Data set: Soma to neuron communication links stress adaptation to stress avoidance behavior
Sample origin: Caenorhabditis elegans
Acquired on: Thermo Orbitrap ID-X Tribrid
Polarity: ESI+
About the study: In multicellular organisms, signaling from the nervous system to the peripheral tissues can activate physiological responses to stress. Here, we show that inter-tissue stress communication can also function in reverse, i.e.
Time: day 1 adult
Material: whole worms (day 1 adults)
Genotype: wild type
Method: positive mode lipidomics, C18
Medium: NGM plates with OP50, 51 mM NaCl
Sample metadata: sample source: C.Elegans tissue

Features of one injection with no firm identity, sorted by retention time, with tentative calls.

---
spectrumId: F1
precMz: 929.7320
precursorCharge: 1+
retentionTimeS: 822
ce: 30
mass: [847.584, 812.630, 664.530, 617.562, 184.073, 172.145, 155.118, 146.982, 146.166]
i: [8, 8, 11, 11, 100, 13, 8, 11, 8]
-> By mass alone: 172.145 C8H18N3O+, 155.118 C8H15N2O+.

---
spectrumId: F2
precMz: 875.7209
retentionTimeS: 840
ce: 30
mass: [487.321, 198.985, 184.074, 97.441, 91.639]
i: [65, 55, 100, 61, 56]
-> Ion C49H100N2O8P+, likely [M+NH4]+ of C49H96NO8P; structure open. Much of the strong signal is not assigned to this ion.

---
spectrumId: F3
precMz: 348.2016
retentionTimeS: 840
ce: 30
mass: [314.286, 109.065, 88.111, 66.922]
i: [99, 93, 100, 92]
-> Tentative composition C16H30NO7+. This ion alone may not settle the call.
Peak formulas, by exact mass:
- m/z 109.065 C7H9O+
- m/z 88.111 C5H14N+

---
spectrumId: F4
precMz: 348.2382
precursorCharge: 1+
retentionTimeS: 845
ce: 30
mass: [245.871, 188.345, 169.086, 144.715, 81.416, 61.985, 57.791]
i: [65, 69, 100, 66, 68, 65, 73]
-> Tentative composition C17H34NO6+. This ion alone may not settle the call. Much of the strong signal is not assigned to this ion. The spectrum may be mixed.

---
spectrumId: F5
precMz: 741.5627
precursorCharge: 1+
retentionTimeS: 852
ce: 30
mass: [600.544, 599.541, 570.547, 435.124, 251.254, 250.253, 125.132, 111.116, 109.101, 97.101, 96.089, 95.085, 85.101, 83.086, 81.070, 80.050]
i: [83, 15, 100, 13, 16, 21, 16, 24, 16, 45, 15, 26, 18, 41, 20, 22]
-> Mass differences fit C2H8NO4P to 600.544. By mass alone: 125.132 C9H17+, 111.116 C8H15+, 109.101 C8H13+, 97.101 C7H13+, 95.085 C7H11+, 85.101 C6H13+, 83.086 C6H11+, 81.070 C6H9+, 80.050 C5H6N+. Ranked ion formulas (unconfirmed): C41H77N2O9+ (76% of fragment height).

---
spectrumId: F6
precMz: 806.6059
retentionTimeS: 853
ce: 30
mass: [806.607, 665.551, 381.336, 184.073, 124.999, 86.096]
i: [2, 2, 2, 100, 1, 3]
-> Tentative composition C45H86NNaO7P+. This ion alone may not settle the call.

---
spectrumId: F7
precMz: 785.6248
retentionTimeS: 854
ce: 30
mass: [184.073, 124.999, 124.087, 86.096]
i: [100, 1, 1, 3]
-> Tentative composition C45H87NO7P+.

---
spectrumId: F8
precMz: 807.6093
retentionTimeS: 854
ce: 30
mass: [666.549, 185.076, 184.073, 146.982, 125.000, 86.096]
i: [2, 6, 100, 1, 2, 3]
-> Tentative composition C47H85NO7P+.

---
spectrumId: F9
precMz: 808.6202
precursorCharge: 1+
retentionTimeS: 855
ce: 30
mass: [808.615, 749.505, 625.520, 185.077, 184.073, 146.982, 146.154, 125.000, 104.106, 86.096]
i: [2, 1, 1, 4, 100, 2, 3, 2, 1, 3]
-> Tentative composition C47H87NO7P+.
Peak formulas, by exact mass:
- m/z 808.615 C47H87NO7P+ precursor
- m/z 184.073 C5H15NO4P+

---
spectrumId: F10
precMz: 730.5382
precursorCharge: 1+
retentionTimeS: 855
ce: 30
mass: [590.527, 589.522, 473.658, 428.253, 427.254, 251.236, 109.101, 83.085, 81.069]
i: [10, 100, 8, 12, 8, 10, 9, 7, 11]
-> The ion is C40H77NO8P+.

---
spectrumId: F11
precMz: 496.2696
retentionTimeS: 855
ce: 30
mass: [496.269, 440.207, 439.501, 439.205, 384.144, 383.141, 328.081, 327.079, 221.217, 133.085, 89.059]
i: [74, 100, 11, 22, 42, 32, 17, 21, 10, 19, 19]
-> Mass differences fit C4H8 to 440.207. By mass alone: 133.085 C6H13O3+, 89.059 C4H9O2+. Possible markers: 133.085 (polyethylene glycol unit), 89.059 (polyethylene glycol unit).

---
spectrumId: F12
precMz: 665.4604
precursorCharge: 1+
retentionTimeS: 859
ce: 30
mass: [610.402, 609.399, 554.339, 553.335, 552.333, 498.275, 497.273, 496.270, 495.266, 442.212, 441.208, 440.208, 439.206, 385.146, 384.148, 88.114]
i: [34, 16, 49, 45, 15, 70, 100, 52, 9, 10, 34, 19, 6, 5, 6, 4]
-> Tentative composition C42H64O4P+. What was isolated is the M+2 isotope of that ion.

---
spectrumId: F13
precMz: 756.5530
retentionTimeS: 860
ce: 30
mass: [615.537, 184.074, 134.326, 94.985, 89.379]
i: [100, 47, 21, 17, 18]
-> The ion is C42H79NO8P+. A better scan would help confirm this.

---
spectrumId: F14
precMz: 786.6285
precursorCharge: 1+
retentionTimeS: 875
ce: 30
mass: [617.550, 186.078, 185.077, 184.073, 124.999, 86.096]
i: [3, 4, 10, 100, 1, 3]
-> Tentative composition C45H87NO7P+. The spectrum may be mixed.

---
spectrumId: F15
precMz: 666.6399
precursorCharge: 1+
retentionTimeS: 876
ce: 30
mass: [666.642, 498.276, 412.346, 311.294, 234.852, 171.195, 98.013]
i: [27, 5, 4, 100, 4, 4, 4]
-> Ranked ion formulas (unconfirmed): C42H84NO4+ (50% of fragment height).

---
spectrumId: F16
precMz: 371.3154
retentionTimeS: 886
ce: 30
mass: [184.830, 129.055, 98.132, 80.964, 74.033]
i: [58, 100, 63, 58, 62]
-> Tentative composition C22H43O4+. Much of the strong signal is not assigned to this ion.

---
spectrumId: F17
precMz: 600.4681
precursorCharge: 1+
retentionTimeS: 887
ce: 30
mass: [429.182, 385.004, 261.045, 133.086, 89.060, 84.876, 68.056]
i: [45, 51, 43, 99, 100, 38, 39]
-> Tentatively Polidocanol, CCCCCCCCCCCCOCCOCCOCCOCCOCCOCCOCCOCCOCCO or a related isomer (C30H62O10, [M+NH4]+).

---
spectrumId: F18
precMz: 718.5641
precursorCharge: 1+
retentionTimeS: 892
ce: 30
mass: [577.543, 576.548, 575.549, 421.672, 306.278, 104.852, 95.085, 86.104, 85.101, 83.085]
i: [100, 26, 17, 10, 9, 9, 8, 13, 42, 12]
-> Mass differences fit C2H8NO4P to 577.543. By mass alone: 85.101 C6H13+, 83.085 C6H11+.

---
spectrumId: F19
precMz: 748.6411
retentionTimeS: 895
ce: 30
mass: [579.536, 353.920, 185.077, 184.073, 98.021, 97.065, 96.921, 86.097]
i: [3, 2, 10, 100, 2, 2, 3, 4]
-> Probably SM 37:0;O2, C42H87N2O6P, as [M+H]+. What was isolated is the M+1 isotope of that ion.

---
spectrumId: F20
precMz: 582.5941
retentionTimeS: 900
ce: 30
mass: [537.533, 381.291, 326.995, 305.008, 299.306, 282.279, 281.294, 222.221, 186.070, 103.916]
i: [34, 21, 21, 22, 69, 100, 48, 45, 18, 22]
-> Tentatively N-[2-(hexadecanoylamino)ethyl]octadecanamide, CCCCCCCCCCCCCCCCCC(=O)NCCNC(=O)CCCCCCCCCCCCCCC or a related isomer (C36H72N2O2, [M+NH4]+).
Structure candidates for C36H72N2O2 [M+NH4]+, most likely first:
- N-[2-(hexadecanoylamino)ethyl]octadecanamide, CCCCCCCCCCCCCCCCCC(=O)NCCNC(=O)CCCCCCCCCCCCCCC (61%)
- something else (39%)
Peak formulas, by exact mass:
- m/z 537.533 C34H69N2O2+ (C2H7N lost)
- m/z 299.306 C18H39N2O+
- m/z 282.279 C18H36NO+
- m/z 281.294 C18H37N2+
- m/z 222.221 C15H28N+

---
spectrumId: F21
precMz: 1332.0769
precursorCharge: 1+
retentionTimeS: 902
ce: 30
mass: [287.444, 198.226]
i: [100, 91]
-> The ion is C78H148NaO14+. This ion alone may not settle the call. Much of the strong signal is not assigned to this ion.

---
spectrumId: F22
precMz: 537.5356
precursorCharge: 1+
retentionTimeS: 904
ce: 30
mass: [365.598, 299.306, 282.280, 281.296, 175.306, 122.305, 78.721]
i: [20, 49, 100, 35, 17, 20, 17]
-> The ion is C34H69N2O2+.

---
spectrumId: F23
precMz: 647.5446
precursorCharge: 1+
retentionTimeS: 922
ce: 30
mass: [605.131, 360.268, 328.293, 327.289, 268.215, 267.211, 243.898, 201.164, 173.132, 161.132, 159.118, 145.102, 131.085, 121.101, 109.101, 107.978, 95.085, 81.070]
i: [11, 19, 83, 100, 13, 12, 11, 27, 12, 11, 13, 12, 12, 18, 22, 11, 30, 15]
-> Tentative composition C40H72NO5+.

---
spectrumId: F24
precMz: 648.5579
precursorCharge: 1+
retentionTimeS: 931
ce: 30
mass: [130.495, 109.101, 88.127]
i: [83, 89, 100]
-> Tentative composition C40H74NO5+. A better scan would help confirm this. Much of the strong signal is not assigned to this ion.

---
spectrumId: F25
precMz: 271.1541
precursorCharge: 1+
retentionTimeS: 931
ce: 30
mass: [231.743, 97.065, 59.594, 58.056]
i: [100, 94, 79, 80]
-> Tentative composition C14H23O5+. This ion alone may not settle the call. Much of the strong signal is not assigned to this ion.
